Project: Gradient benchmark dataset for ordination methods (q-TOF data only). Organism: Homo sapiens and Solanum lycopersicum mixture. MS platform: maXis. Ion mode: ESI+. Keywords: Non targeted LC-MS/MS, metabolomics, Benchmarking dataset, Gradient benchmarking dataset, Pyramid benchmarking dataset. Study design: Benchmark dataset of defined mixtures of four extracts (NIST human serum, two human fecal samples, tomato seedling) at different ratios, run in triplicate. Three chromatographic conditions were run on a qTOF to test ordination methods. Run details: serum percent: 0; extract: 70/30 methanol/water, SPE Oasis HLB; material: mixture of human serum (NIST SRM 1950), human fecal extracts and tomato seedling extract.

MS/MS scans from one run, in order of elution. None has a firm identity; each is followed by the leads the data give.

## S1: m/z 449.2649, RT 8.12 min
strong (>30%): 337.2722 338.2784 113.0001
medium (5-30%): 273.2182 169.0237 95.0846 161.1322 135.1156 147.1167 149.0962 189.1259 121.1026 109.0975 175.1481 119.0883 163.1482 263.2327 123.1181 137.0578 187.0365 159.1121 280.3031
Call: [M+H]+ of C22H41O7P; a weak lead is CCCCCC=CCC=CCCCCCCCC(=O)OCC(O)COP(=O)(O)OC or something close to it. This scan alone may not settle the call. Confidence 0.52.
Candidates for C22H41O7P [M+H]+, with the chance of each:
  CCCCCC=CCC=CCCCCCCCC(=O)OCC(O)COP(=O)(O)OC: 0.40
  CCCCCC=CCC=CCCCCCCCC(=O)OC(CO)COP(=O)(O)OC (in silico): 0.04
  none of these: 0.56
Peaks:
  m/z 95.0846 C7H11+
  m/z 113.0001 CH6O4P+
  m/z 147.1167 C11H15+
  m/z 149.0962 C10H13O+
  m/z 161.1322 C12H17+
  m/z 163.1482 C12H19+
  m/z 175.1481 C13H19+
  m/z 187.0365 C4H12O6P+
  m/z 337.2722 C21H37O3+

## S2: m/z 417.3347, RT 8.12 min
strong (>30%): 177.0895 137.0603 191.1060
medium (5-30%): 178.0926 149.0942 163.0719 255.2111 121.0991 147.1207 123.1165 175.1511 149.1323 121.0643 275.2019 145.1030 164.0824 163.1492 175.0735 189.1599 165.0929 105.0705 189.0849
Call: Ion formula C27H45O3+; adduct and structure open.

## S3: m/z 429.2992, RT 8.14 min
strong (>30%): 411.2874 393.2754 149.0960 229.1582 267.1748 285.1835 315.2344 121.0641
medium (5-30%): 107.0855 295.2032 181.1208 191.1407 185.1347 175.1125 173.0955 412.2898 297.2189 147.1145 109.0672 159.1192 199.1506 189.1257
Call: Likely formula C27H40O4 ([M+H]+, ion C27H41O4+).

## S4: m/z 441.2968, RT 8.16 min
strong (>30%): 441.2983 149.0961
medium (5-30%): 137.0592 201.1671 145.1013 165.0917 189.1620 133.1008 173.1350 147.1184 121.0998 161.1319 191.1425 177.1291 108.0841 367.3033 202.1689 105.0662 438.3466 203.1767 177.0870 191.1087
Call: Best ion formula, uncertain: C26H42NaO4+. This scan alone may not settle the call.

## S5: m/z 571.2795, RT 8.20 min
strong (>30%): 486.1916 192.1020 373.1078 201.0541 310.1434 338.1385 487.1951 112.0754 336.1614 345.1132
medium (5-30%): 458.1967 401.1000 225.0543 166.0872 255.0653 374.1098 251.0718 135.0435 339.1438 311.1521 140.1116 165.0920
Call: [M+H]+ of C34H38N2O6; a weak lead is O=C(C1C=CC(c2ccc3c(c2)OCO3)C(C=Cc2ccc3c(c2)OCO3)C1C(=O)N1CCCCC1)N1CCCCC1 or something close to it. Likely class: Benzodioxoles. Confidence 0.51.
Candidates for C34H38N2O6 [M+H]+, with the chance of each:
  O=C(C1C=CC(c2ccc3c(c2)OCO3)C(C=Cc2ccc3c(c2)OCO3)C1C(=O)N1CCCCC1)N1CCCCC1: 0.21
  O=C(C1C=CC(c2ccc3c(c2)OCO3)C(C(=O)N2CCCCC2)C1C=Cc1ccc2c(c1)OCO2)N1CCCCC1: 0.13
  Pipercyclobutanamide A(rel), O=C(C=CC1C(C=Cc2ccc3c(c2)OCO3)C(C(=O)N2CCCCC2)C1c1ccc2c(c1)OCO2)N1CCCCC1: 0.05
  O=C(C=CC1C(c2ccc3c(c2)OCO3)C=CC(C(=O)N2CCCCC2)C1c1ccc2c(c1)OCO2)N1CCCCC1: 0.05
  O=C(C1C(C=Cc2ccc3c(c2)OCO3)C(C=Cc2ccc3c(c2)OCO3)C1C(=O)N1CCCCC1)N1CCCCC1: 0.03
  none of these: 0.53
Peaks:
  m/z 112.0754 C6H10NO+
  m/z 135.0435 C8H7O2+
  m/z 192.1020 C11H14NO2+
  m/z 201.0541 C12H9O3+
  m/z 225.0543 C14H9O3+
  m/z 255.0653 C15H11O4+
  m/z 310.1434 C19H20NO3+
  m/z 311.1521 C22H19N2+
  m/z 336.1614 C24H20N2+•
  m/z 338.1385 C20H20NO4+
  m/z 345.1132 C22H17O4+
  m/z 373.1078 C23H17O5+
  m/z 401.1000 C24H17O6+
  m/z 458.1967 C28H28NO5+
  m/z 486.1916 C29H28NO6+ loss of C5H11N

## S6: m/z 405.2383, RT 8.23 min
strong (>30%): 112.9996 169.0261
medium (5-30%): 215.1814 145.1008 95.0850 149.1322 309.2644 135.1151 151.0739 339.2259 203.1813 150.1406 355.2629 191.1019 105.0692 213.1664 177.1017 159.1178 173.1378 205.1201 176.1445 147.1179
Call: Small ions: 149.1322 C11H17+, 145.1008 C11H13+, 105.0692 C8H9+, 95.0850 C7H11+.

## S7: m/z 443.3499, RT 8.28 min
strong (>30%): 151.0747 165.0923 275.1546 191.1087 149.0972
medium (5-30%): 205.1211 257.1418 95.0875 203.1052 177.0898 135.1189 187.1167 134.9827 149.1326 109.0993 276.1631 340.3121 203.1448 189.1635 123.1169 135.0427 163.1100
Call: Best ion formula, uncertain: C29H47O3+. This ion alone may not settle the call.

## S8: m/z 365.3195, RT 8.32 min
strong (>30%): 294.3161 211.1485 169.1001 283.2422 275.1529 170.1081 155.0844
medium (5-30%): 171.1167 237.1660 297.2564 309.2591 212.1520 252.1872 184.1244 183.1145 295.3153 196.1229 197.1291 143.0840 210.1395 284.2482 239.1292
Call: Mass differences fit C5H8 to 297.2564. Small ions: 171.1167 C13H15+, 169.1001 C13H13+.

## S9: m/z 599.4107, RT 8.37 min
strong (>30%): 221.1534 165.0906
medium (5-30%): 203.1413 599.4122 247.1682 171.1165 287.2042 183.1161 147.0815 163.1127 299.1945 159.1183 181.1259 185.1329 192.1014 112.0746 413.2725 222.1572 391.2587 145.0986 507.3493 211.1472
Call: Small ions: 171.1165 C13H15+.

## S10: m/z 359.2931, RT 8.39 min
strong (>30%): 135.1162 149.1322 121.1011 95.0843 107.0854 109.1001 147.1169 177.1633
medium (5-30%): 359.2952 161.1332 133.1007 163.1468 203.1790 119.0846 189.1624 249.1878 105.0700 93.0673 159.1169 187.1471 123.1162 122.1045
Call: Likely Lithocholic acid, CC(CCC(=O)O)C1CCC2C3CCC4CC(O)CCC4(C)C3CCC12C or a close isomer (C24H40O3, [M+H-H2O]+). Likely class: Steroids and steroid derivatives. Confidence 0.81.
Candidates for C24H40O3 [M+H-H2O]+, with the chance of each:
  Lithocholic acid, CC(CCC(=O)O)C1CCC2C3CCC4CC(O)CCC4(C)C3CCC12C: 0.31
  CC(CCC(=O)O)C1CCC2C3CCC4CCCC(O)C4(C)C3CCC12C: 0.04
  7alpha-Hydroxy-5beta-cholan-24-oic Acid, CC(CCC(=O)O)C1CCC2C3C(O)CC4CCCCC4(C)C3CCC12C: 0.03
  none of these: 0.62
Peaks:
  m/z 105.0700 C8H9+
  m/z 107.0854 C8H11+
  m/z 109.1001 C8H13+
  m/z 119.0846 C9H11+
  m/z 121.1011 C9H13+
  m/z 123.1162 C9H15+
  m/z 133.1007 C10H13+
  m/z 135.1162 C10H15+
  m/z 147.1169 C11H15+
  m/z 149.1322 C11H17+
  m/z 159.1169 C12H15+
  m/z 161.1332 C12H17+
  m/z 177.1633 C13H21+
  m/z 187.1471 C14H19+
  m/z 203.1790 C15H23+
  m/z 359.2952 C24H39O2+ (precursor)

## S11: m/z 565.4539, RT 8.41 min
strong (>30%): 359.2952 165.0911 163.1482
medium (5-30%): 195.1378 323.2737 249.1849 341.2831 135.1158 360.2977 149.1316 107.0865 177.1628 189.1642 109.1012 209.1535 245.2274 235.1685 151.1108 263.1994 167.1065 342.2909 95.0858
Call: Small ions: 163.1482 C12H19+, 149.1316 C11H17+, 135.1158 C10H15+, 109.1012 C8H13+, 95.0858 C7H11+.

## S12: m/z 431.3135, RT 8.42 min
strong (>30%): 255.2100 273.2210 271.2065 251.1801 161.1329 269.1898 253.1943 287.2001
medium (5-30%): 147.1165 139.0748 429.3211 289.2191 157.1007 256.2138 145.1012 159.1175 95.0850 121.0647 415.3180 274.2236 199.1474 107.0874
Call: Likely formula C27H42O4 ([M+H]+, ion C27H43O4+). Confidence 0.87.
Peaks:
  m/z 95.0850 C7H11+
  m/z 121.0647 C8H9O+
  m/z 139.0748 C8H11O2+
  m/z 145.1012 C11H13+
  m/z 147.1165 C11H15+
  m/z 157.1007 C12H13+
  m/z 159.1175 C12H15+
  m/z 161.1329 C12H17+
  m/z 199.1474 C15H19+
  m/z 253.1943 C19H25+
  m/z 255.2100 C19H27+
  m/z 269.1898 C19H25O+
  m/z 271.2065 C19H27O+
  m/z 273.2210 C19H29O+
  m/z 287.2001 C19H27O2+

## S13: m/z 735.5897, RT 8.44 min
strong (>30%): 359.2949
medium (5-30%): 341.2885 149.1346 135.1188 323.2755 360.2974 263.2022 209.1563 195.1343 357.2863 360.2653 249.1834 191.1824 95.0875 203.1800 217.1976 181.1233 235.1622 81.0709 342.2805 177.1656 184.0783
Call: Ion formula C48H79O5+; adduct and structure open. This ion alone may not settle the call.

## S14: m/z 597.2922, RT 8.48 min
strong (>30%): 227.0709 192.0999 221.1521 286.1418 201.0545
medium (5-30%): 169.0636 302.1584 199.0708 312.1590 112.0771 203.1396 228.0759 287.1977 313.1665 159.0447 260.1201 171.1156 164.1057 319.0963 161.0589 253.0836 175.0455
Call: Likely formula C36H40N2O6 ([M+H]+, ion C36H41N2O6+). Likely class: Benzodioxoles. This scan alone may not settle the call. Confidence 0.85.
Candidates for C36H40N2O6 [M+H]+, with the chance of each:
  O=C(C1C=CC(C=Cc2ccc3c(c2)OCO3)C(C=Cc2ccc3c(c2)OCO3)C1C(=O)N1CCCCC1)N1CCCCC1: 0.06
  Pipercyclobutanamide B, O=C(C=CC1C(C=CC=Cc2ccc3c(c2)OCO3)C(C(=O)N2CCCCC2)C1c1ccc2c(c1)OCO2)N1CCCCC1: 0.04
  O=C(C=CC1C(C=Cc2ccc3c(c2)OCO3)C(C=Cc2ccc3c(c2)OCO3)C1C(=O)N1CCCCC1)N1CCCCC1: 0.03
  O=C(C=CC1C(C=Cc2ccc3c(c2)OCO3)C(C=CC(=O)N2CCCCC2)C1c1ccc2c(c1)OCO2)N1CCCCC1 (in silico): 0.03
  none of these: 0.84
Peaks:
  m/z 159.0447 C10H7O2+
  m/z 161.0589 C10H9O2+
  m/z 171.1156 C13H15+
  m/z 199.0708 C8H11N2O4+
  m/z 201.0545 C12H9O3+
  m/z 203.1396 C9H19N2O3+
  m/z 221.1521 C14H21O2+
  m/z 227.0709 C14H11O3+
  m/z 260.1201 C19H16O+•
  m/z 286.1418 C17H20NO3+
  m/z 287.1977 C14H27N2O4+
  m/z 302.1584 C14H24NO6+
  m/z 312.1590 C19H22NO3+
  m/z 313.1665 C19H23NO3+•
  m/z 319.0963 C20H15O4+

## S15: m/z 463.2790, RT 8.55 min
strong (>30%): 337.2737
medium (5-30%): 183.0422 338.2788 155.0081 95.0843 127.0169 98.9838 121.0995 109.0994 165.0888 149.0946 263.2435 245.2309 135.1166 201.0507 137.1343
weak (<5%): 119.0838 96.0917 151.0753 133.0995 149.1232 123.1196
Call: Best ion formula, uncertain: C23H44O7P+. This scan alone may not settle the call. Confidence 0.72.
Candidates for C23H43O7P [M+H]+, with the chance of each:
  CCCCCC=CCC=CCCCCCCCC(=O)OCC(O)COP(=O)(O)OCC: 0.25
  none of these: 0.75
Peaks:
  m/z 98.9838 H4O4P+
  m/z 135.1166 C10H15+
  m/z 151.0753 C9H11O2+
  m/z 183.0422 C5H12O5P+
  m/z 337.2737 C21H37O3+
